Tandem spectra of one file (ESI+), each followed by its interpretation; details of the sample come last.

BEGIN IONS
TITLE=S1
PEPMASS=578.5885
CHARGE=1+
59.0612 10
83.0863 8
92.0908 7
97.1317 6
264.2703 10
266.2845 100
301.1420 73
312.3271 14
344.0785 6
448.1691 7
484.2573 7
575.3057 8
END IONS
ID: Ion formula probably C38H76NO2+. This scan alone may not settle the call. RT = 11.2 min

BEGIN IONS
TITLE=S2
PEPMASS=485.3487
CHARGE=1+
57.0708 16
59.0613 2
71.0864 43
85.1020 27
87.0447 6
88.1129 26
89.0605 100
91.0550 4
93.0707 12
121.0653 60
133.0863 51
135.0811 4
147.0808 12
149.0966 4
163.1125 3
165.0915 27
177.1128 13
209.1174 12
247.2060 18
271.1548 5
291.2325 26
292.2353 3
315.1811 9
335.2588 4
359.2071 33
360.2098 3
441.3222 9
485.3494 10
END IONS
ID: Tentatively CCCCCCCCCc1ccc(OCCOCCOCCOCCOCCOCCO)cc1 or a related isomer (C27H48O7, [M+H]+). Likely class: Phenol ethers. Confidence 0.53. RT = 1.5 min.
Chance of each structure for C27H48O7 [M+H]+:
- CCCCCCCCCc1ccc(OCCOCCOCCOCCOCCOCCO)cc1 32%
- CCCCCCC(C)(C)c1ccc(OCCOCCOCCOCCOCCOCCO)cc1 12%
- CCC(C)CCC(CC)c1ccc(OCCOCCOCCOCCOCCOCCO)cc1 4%
- other 52%
Assigned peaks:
- 57.0708: C4H9+
- 71.0864: C5H11+
- 85.1020: C6H13+
- 87.0447: C4H7O2+
- 91.0550: C7H7+
- 93.0707: C7H9+
- 121.0653: C8H9O+
- 147.0808: C10H11O+
- 165.0915: C10H13O2+
- 271.1548: C14H23O5+
- 291.2325: C19H31O2+
- 315.1811: C16H27O6+
- 441.3222: C25H45O6+ (loss of C2H4O)
- 485.3494: C27H49O7+ precursor

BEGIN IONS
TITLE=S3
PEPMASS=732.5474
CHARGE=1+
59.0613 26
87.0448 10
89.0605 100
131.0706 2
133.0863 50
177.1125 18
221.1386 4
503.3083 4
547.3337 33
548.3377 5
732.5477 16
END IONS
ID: Tentatively CCCCCCCCCCCCOCCOCCOCCOCCOCCOCCOCCOCCOCCOCCOCCOCCO or a related isomer (C36H74O13, [M+NH4]+). Likely class: Organooxygen compounds. Confidence 0.56. RT = 1.5 min.
Chance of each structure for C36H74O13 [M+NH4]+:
- CCCCCCCCCCCCOCCOCCOCCOCCOCCOCCOCCOCCOCCOCCOCCOCCO 56%
- CCCCCCCCCCCCC(O)COCCOCCOCCOCCOCCOCCOCCOCCOCCOCCOCCO 3%
- other 41%
Assigned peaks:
- 87.0448: C4H7O2+
- 89.0605: C4H9O2+
- 133.0863: C6H13O3+
- 177.1125: C8H17O4+
- 547.3337: C24H51O13+
- 732.5477: C36H78NO13+ precursor

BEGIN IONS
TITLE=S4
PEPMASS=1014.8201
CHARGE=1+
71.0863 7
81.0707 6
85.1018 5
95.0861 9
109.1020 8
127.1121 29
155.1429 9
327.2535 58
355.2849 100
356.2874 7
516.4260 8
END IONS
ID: Ion formula C58H112NO12+; adduct and structure open. Another ion of the same compound would help confirm this. RT = 6.2 min

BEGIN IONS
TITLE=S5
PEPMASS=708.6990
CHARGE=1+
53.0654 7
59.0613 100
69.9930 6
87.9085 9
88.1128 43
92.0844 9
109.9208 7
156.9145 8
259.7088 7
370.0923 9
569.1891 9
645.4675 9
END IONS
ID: Small ions: 88.1128 C5H14N+, 59.0613 C2H7N2+. RT = 11.8 min

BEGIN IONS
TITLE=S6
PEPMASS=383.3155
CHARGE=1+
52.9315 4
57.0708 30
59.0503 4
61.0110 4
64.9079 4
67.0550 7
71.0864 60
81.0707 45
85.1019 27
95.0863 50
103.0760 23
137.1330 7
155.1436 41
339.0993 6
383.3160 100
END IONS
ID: Ion C23H43O4+, likely [M+H-H2O]+ of C23H44O5; structure open. Likely class: Glycerolipids. Confidence 0.71. RT = 9.3 min.
Assigned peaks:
- 57.0708: C4H9+
- 59.0503: C3H7O+
- 67.0550: C5H7+
- 71.0864: C5H11+
- 81.0707: C6H9+
- 85.1019: C6H13+
- 95.0863: C7H11+
- 103.0760: C5H11O2+
- 137.1330: C10H17+
- 155.1436: C10H19O+
- 383.3160: C23H43O4+ precursor

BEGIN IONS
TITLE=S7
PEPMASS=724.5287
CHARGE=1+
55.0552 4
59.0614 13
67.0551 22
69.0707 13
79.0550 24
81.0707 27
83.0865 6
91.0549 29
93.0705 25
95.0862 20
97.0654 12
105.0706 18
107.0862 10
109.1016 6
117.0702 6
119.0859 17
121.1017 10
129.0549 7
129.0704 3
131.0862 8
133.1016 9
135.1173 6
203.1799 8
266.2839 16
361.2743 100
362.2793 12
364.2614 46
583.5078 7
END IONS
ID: Ion formula C41H75NO7P+; adduct and structure open. Likely class: Glycerophospholipids. Confidence 1.00. RT = 9.0 min.
Assigned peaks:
- 67.0551: C5H7+
- 69.0707: C5H9+
- 79.0550: C6H7+
- 81.0707: C6H9+
- 83.0865: C6H11+
- 91.0549: C7H7+
- 93.0705: C7H9+
- 95.0862: C7H11+
- 97.0654: C6H9O+
- 105.0706: C8H9+
- 107.0862: C8H11+
- 109.1016: C8H13+
- 117.0702: C9H9+
- 119.0859: C9H11+
- 121.1017: C9H13+
- 129.0549: C6H9O3+
- 131.0862: C10H11+
- 133.1016: C10H13+
- 135.1173: C10H15+
- 203.1799: C15H23+

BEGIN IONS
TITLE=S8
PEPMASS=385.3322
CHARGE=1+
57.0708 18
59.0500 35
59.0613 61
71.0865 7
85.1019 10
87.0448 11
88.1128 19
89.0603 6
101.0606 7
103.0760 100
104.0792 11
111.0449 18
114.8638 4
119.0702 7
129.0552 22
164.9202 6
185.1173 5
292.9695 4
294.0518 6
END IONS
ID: Small ions: 129.0552 C6H9O3+, 111.0449 C6H7O2+, 103.0760 C5H11O2+, 101.0606 C5H9O2+, 89.0603 C4H9O2+, 88.1128 C5H14N+, 87.0448 C4H7O2+, 85.1019 C6H13+, 71.0865 C5H11+, 59.0613 C2H7N2+, 59.0500 C3H7O+, 57.0708 C4H9+. RT = 0.2 min

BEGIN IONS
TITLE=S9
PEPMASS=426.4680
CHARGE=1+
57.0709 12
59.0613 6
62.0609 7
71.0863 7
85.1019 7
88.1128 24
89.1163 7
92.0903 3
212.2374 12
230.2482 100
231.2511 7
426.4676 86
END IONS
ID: Ion formula C28H60NO+; adduct and structure open. RT = 3.7 min

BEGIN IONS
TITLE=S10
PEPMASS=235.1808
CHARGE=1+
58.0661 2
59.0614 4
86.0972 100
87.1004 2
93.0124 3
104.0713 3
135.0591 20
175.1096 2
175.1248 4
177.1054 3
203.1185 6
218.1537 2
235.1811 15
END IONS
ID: Ion C14H23N2O+, likely [M+H]+ of C14H22N2O; structure open. This scan alone may not settle the call. Confidence 0.92. RT = 0.9 min.
Assigned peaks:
- 86.0972: C5H12N+
- 235.1811: C14H23N2O+ precursor

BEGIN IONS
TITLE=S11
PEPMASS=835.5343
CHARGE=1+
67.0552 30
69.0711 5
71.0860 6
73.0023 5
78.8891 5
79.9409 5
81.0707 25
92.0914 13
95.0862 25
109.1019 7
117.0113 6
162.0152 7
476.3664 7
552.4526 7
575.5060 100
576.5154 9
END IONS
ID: Ion C43H80O13P+, likely [M+H]+ of C43H79O13P; structure open. Confidence 0.74. RT = 6.5 min.
Assigned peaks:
- 67.0552: C5H7+
- 69.0711: C5H9+
- 71.0860: C5H11+
- 81.0707: C6H9+
- 95.0862: C7H11+
- 109.1019: C8H13+
- 575.5060: C37H67O4+

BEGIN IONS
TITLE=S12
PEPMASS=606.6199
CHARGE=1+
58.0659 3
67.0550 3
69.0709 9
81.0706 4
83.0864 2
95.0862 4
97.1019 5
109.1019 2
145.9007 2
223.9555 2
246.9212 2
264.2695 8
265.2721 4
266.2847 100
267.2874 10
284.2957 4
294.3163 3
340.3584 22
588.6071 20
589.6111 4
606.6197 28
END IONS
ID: Ion formula C40H80NO2+; adduct and structure open. RT = 11.6 min

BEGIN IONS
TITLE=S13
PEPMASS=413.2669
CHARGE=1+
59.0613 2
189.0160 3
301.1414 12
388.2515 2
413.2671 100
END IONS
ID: Ion formula C24H38NaO4+; adduct and structure open. RT = 6.6 min

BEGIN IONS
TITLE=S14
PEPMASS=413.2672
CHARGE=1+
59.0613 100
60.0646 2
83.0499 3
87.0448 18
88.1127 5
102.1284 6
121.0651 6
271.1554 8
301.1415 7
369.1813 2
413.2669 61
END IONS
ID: Ion formula C19H42O7P+; adduct and structure open. May be an in-source fragment. Much of the strong signal is not assigned to this ion. RT = 1.8 min

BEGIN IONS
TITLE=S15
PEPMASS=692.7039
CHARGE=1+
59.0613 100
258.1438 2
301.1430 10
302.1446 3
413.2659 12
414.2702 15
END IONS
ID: Small ions: 59.0613 C2H7N2+. Ranked ion formulas (unconfirmed): C44H90N3O2+ 0.09. RT = 12.0 min

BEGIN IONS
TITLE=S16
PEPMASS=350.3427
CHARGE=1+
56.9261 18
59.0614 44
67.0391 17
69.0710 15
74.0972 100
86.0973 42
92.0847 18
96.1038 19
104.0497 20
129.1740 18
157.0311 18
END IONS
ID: Ion formula C23H44NO+; adduct and structure open. This scan alone may not settle the call. RT = 5.5 min

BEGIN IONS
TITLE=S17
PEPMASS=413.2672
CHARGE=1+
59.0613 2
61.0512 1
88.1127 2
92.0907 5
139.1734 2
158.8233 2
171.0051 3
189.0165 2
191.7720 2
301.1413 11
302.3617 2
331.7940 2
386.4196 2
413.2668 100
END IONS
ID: Ion formula C24H38NaO4+; adduct and structure open. RT = 11.3 min

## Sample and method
Species: Homo sapiens
Study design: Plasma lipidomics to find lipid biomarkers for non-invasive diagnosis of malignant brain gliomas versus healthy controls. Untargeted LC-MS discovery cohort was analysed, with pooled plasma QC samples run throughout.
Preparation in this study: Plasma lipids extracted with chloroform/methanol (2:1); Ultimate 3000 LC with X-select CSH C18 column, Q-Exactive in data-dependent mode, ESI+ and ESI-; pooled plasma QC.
Extract: chloroform/methanol (2:1)
Method: positive mode (ESI+)
Material: plasma
Title: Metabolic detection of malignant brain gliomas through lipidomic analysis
